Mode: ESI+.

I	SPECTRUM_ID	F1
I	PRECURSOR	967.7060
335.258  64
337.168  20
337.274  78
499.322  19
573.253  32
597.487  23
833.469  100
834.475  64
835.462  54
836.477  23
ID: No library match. No formula scored well. tR 6.0 min.

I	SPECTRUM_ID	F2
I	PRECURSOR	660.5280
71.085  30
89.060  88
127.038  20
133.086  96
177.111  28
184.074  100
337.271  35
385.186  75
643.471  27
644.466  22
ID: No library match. No formula scored well. Small ions: 89.060 C4H9O2+, 71.085 C5H11+. tR 6.0 min.

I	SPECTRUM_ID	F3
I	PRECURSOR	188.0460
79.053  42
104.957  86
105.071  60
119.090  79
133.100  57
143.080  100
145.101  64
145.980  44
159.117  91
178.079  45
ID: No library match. No formula scored well. tR 6.0 min.

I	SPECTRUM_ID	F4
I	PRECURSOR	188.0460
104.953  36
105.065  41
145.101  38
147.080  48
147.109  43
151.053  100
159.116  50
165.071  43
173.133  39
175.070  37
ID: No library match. No formula scored well. tR 6.0 min.

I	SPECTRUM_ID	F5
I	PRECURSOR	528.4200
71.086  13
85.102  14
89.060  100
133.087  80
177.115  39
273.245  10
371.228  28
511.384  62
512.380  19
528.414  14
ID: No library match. No formula scored well. Small ions: 133.087 C6H13O3+, 89.060 C4H9O2+, 85.102 C6H13+, 71.086 C5H11+. tR 6.1 min.

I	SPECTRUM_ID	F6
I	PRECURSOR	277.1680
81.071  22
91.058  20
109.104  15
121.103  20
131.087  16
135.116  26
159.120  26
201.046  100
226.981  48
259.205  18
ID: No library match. No formula scored well. Small ions: 81.071 C6H9+. tR 6.1 min.

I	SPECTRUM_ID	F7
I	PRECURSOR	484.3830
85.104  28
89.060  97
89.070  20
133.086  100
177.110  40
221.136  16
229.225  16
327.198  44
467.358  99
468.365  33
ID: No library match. No formula scored well. Mass differences fit NH3 to 467.358. Small ions: 89.060 C4H9O2+. tR 6.1 min.

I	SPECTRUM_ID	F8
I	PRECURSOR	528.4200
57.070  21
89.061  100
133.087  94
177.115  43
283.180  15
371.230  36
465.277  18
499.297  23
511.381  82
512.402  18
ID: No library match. No formula scored well. Small ions: 89.061 C4H9O2+, 57.070 C4H9+. tR 6.1 min.

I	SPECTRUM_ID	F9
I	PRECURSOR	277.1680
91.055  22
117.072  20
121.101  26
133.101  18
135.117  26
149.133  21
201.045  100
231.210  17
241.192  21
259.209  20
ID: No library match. No formula scored well. Mass differences fit HCl to 241.192. Small ions: 149.133 C11H17+, 135.117 C10H15+, 133.101 C10H13+, 121.101 C9H13+. tR 6.1 min.

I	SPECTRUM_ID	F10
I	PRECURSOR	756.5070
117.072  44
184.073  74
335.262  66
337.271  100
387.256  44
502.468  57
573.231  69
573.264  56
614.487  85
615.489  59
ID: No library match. No formula scored well. Mass differences fit C2H8NO4P to 615.489. tR 6.1 min.

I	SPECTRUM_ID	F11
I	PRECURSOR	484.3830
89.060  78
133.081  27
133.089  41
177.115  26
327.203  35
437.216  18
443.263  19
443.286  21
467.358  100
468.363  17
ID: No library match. No formula scored well. Small ions: 89.060 C4H9O2+. tR 6.1 min.

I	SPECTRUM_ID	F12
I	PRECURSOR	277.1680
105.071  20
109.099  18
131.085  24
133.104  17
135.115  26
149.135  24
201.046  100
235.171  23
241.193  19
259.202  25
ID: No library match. No formula scored well. Small ions: 131.085 C10H11+. tR 6.1 min.

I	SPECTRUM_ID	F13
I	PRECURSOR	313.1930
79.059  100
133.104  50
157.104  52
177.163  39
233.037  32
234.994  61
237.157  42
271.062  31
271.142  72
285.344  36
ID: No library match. No formula scored well. tR 6.1 min.

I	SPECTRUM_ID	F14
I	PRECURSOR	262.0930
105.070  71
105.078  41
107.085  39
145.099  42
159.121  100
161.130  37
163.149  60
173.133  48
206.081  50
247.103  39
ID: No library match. No formula scored well. Small ions: 105.070 C8H9+. tR 6.1 min.

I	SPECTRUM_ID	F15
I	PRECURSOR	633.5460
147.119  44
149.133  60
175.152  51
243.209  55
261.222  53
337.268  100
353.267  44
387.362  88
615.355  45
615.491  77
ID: Ion formula probably C40H73O5+. tR 6.1 min.

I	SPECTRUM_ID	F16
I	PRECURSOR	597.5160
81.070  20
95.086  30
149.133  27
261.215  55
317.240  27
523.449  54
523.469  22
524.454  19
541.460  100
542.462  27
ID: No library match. No formula scored well. Small ions: 149.133 C11H17+, 95.086 C7H11+, 81.070 C6H9+. tR 6.1 min.

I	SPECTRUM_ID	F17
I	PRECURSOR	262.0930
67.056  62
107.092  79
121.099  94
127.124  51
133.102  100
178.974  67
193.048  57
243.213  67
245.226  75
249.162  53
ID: Ion formula probably C10H16NO7+. The call may need more than this one scan. tR 6.1 min.

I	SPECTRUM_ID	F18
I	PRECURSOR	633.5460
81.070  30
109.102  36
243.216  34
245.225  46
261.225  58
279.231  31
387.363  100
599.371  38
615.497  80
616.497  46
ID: Ion formula probably C40H73O5+. tR 6.1 min.

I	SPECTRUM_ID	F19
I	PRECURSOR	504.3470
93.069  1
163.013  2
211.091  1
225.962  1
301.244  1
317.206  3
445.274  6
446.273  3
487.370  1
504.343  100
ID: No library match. No formula scored well. Mass differences fit C3H9N to 445.274. tR 6.2 min.

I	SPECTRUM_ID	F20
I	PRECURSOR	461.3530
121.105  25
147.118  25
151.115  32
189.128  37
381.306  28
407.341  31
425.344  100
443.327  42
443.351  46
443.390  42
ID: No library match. No formula scored well. tR 6.2 min.

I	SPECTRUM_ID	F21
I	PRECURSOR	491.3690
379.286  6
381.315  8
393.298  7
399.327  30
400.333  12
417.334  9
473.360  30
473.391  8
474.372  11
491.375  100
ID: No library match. No formula scored well. Mass differences fit H2O to 473.360. tR 6.2 min.

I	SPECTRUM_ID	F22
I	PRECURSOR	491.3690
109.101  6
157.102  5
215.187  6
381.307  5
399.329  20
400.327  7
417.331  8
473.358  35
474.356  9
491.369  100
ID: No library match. Candidate ion formulas, none certain: C29H51N2O2S+ 0.18. Mass differences fit H2O to 473.358. Small ions: 157.102 C12H13+, 109.101 C8H13+. tR 6.2 min.

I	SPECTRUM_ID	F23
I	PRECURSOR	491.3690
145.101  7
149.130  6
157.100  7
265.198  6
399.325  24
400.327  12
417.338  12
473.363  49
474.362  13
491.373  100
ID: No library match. No formula scored well. Small ions: 145.101 C11H13+. tR 6.2 min.

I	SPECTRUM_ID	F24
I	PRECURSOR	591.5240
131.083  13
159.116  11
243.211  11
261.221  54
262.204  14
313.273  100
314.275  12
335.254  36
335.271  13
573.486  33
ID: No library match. No formula scored well. tR 6.2 min.

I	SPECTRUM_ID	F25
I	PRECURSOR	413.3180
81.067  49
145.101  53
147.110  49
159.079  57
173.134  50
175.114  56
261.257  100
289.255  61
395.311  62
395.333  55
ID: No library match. No formula scored well. Small ions: 145.101 C11H13+. tR 6.2 min.

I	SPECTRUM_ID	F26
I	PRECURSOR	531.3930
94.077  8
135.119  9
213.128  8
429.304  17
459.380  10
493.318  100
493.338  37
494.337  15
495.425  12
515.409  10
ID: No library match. No formula scored well. tR 6.3 min.

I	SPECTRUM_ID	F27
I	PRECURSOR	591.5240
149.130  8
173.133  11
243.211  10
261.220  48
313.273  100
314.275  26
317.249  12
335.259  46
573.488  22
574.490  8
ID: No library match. No formula scored well. Small ions: 173.133 C13H17+. tR 6.3 min.

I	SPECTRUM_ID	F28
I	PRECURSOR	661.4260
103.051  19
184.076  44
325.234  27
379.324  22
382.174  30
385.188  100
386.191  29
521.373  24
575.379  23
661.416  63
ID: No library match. No formula scored well. tR 6.3 min.

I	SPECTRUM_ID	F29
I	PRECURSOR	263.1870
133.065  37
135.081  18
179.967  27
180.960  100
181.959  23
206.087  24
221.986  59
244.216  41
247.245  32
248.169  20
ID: Ion formula probably C13H27O5+. A better scan would help confirm this. tR 6.3 min.

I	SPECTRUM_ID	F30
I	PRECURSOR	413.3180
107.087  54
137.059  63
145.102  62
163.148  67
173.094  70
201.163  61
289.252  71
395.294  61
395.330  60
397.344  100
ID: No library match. No formula scored well. Small ions: 163.148 C12H19+, 145.102 C11H13+. tR 6.3 min.

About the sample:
Sample origin: Lecanicillium psalliotae
Acquired on: Xevo TQ MS
Study design: Pure cultures of the hyperparasitic fungus Lecanicillium psalliotae were grown on different solid substrates (oats, brown rice, white rice, coffee) to compare their metabolite profiles. Runs include blanks and a pooled QC.
Strain: H35
Medium: brown rice
Project: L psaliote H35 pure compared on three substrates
Tags: Hyperparasite fungi
Accession: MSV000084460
